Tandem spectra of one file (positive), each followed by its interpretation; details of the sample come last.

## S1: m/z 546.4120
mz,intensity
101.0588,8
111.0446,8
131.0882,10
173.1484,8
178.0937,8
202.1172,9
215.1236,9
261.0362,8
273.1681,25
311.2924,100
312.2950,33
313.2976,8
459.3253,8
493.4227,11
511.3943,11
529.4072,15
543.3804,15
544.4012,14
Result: Best ion formula, uncertain: C28H61KNO6+. Another ion of the same compound would help confirm this. Eluted at 8.6 min.

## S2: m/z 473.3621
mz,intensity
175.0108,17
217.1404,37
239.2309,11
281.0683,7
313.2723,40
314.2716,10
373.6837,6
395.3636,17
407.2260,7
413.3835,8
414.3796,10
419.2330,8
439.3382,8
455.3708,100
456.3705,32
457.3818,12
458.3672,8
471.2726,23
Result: Best ion formula, uncertain: C30H49O4+. Some main peaks are unassigned, so the spectrum may be mixed. Eluted at 7.9 min.

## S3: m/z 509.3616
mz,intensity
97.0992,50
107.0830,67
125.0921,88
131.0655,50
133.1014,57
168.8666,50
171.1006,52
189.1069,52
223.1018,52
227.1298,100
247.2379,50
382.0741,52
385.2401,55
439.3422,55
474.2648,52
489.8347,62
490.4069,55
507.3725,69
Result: Best ion formula, uncertain: C33H49O4+. Another ion of the same compound would help confirm this. Eluted at 7.9 min.

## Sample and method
Organism or sample type: Homo sapiens
Mass spectrometer: maXis
This injection: material: skin swab
Study: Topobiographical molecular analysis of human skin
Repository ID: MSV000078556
